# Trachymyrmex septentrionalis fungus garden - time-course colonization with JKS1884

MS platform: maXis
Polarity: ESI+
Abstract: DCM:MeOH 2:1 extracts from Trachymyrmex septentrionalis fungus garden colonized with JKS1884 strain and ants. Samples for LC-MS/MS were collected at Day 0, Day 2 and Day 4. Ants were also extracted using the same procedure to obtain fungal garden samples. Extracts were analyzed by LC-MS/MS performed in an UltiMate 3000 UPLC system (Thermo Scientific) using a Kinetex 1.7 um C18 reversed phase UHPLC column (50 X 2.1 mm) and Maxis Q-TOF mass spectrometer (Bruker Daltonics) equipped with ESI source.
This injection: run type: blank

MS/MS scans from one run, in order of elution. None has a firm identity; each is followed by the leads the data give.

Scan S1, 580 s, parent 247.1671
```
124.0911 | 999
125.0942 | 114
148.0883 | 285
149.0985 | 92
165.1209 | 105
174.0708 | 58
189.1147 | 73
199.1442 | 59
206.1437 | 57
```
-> Ion formula C12H19N6+; adduct and structure open. A better scan would help confirm this. Some main peaks are unassigned, so the spectrum may be mixed.

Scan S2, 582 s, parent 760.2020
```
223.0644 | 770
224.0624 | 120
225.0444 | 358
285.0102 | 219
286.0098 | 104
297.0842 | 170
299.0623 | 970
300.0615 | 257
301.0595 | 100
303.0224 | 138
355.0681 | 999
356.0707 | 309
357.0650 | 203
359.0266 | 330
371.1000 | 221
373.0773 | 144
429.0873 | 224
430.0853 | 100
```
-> Likely siloxane background ion.

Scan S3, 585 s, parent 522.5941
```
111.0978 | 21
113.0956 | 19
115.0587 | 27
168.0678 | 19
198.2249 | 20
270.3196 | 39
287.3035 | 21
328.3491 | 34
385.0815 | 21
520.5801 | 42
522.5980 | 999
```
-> Tentative composition C36H76N+. A better scan would help confirm this.

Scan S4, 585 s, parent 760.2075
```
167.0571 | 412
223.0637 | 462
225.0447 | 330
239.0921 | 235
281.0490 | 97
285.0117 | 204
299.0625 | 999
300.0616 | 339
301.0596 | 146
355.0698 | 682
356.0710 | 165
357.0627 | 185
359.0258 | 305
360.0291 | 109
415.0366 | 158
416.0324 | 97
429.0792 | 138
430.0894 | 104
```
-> Tentative composition C35H38NO18+.
Peak assignments: m/z 430.0894 C21H18O10+•; m/z 429.0792 C13H19NO15+•; m/z 416.0324 C11H14NO16+; m/z 415.0366 C12H15O16+; m/z 359.0258 C13H11O12+; m/z 357.0627 C18H13O8+; m/z 301.0596 C15H11NO6+•; m/z 299.0625 C9H15O11+; m/z 285.0117 C7H9O12+; m/z 239.0921 C12H15O5+; m/z 225.0447 C13H7NO3+•; m/z 223.0637 C14H9NO2+•

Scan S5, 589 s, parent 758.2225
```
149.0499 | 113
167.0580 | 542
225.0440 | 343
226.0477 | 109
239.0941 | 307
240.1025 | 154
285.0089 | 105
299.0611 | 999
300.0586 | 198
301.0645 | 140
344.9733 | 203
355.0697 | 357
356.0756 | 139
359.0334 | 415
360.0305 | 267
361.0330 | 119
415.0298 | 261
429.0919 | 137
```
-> Likely siloxane background ion.

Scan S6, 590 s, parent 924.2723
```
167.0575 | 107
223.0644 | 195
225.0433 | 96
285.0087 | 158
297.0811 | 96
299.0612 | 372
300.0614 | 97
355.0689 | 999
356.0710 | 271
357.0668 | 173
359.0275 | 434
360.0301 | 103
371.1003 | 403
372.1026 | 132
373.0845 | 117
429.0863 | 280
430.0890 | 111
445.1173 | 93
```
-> Likely siloxane background ion.

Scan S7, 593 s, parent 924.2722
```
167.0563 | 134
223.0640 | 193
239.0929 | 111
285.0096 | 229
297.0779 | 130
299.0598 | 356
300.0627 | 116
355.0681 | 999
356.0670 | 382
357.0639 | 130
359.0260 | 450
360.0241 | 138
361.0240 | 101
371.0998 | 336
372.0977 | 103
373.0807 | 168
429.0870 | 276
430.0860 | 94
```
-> Likely siloxane background ion.

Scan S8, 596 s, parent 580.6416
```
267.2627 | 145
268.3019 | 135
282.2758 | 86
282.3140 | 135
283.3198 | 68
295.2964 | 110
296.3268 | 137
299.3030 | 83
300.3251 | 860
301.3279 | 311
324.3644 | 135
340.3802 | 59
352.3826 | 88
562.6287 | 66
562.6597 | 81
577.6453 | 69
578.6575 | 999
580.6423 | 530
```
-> Tentative composition C39H82NO+. A better scan would help confirm this.

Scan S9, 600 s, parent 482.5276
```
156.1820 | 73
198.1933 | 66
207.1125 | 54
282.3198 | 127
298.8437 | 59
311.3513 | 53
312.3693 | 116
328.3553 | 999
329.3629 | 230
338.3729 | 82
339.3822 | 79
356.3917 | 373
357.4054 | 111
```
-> Tentative composition C32H68NO+. The call may need more than this one scan.

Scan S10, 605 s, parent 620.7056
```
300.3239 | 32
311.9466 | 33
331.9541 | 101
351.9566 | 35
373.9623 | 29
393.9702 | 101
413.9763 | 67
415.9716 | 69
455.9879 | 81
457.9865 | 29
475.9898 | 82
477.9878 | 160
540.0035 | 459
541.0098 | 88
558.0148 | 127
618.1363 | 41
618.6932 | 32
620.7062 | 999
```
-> Likely inorganic or metal-containing ion.

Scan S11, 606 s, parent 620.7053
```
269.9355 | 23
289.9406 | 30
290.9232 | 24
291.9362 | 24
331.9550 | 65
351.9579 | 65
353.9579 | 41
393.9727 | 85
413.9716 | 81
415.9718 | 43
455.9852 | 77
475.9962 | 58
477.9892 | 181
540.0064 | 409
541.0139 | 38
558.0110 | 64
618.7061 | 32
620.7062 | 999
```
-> Likely inorganic or metal-containing ion.

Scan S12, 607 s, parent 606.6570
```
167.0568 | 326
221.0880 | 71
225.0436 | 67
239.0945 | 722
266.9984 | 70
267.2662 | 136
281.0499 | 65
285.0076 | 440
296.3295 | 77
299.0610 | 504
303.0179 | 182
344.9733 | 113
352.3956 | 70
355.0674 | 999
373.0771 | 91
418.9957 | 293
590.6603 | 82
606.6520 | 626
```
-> Likely siloxane background ion.

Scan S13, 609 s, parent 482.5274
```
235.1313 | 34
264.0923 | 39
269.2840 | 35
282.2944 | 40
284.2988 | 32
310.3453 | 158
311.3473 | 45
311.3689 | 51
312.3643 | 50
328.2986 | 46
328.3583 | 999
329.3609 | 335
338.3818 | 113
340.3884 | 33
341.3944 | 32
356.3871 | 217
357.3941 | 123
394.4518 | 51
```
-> Tentative composition C32H68NO+. The call may need more than this one scan.
Peak assignments: m/z 338.3818 C23H48N+; m/z 328.3583 C21H46NO+; m/z 312.3643 C21H46N+; m/z 311.3689 C22H47+

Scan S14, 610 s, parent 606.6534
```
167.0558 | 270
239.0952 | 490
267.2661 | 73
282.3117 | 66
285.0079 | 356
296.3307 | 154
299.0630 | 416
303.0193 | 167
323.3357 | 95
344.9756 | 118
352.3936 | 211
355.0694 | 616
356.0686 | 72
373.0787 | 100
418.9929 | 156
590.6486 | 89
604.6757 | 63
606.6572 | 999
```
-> Likely siloxane background ion.

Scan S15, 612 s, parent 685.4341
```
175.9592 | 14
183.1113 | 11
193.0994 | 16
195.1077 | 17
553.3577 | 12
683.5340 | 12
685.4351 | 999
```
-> Ion formula C42H63NaO4P+; adduct and structure open. Another ion of the same compound would help confirm this.

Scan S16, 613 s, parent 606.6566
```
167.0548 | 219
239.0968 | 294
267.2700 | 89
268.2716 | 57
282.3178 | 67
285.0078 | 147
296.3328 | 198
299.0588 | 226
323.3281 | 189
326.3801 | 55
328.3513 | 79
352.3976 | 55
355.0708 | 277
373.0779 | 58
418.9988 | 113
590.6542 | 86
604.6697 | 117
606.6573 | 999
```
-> Likely siloxane background ion. A better scan would help confirm this.

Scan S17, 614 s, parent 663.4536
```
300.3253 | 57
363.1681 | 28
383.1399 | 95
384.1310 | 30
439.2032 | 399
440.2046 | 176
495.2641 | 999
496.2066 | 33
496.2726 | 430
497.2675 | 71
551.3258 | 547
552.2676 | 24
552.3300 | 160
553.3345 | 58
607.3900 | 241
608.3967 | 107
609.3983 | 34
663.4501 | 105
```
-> Tentative composition C42H64O4P+. Another ion of the same compound would help confirm this.

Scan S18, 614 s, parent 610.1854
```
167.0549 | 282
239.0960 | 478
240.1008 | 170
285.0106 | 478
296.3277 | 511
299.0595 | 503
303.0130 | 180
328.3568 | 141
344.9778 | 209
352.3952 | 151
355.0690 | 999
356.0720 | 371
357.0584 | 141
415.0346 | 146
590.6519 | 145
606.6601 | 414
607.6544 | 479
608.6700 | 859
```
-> Likely siloxane background ion. A better scan would help confirm this.

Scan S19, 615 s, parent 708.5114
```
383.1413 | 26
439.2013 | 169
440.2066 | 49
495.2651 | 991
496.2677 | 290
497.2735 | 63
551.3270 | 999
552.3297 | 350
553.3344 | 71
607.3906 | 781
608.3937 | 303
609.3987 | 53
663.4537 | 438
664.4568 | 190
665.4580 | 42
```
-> Candidate ion formulas, none certain: C37H75NO9P+ (score 0.14, explains 85%). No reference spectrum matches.

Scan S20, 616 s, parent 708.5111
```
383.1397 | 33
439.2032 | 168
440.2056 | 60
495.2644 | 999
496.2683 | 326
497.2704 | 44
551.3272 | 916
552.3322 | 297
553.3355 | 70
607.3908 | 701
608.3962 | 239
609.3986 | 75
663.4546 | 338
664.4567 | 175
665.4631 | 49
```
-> Candidate ion formulas, none certain: C37H75NO9P+ (score 0.11, explains 81%). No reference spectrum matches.

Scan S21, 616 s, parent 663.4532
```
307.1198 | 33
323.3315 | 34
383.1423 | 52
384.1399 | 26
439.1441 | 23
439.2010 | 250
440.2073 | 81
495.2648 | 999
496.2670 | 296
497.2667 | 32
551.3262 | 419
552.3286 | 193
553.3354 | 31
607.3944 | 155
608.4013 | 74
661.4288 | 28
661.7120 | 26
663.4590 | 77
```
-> Tentative composition C42H64O4P+. Another ion of the same compound would help confirm this.

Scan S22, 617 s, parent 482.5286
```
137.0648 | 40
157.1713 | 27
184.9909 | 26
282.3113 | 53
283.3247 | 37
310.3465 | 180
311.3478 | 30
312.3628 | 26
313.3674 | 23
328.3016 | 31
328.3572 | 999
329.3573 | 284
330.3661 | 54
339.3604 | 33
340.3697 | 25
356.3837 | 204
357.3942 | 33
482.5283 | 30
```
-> Tentative composition C32H68NO+. The call may need more than this one scan.
Peak assignments: m/z 482.5283 C32H68NO+ (precursor); m/z 328.3572 C21H46NO+; m/z 310.3465 C21H44N+

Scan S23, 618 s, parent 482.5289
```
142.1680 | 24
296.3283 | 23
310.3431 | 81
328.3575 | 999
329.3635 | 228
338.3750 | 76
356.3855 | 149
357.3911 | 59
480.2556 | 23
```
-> Candidate ion formulas, none certain: C32H68NO+ (score 0.24, explains 29%). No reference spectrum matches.

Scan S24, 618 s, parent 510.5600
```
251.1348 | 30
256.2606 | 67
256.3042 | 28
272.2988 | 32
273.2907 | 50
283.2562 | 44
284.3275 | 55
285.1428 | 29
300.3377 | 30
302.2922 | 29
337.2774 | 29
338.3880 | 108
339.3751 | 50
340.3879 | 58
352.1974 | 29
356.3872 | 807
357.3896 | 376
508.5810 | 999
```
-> Tentative composition C34H72NO+. A better scan would help confirm this.

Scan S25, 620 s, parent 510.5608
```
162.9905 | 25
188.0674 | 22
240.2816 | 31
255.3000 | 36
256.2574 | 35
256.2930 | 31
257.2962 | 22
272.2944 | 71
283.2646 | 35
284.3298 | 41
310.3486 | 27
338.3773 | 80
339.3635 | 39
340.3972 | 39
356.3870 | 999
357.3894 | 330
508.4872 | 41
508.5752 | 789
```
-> Tentative composition C34H72NO+. A better scan would help confirm this.
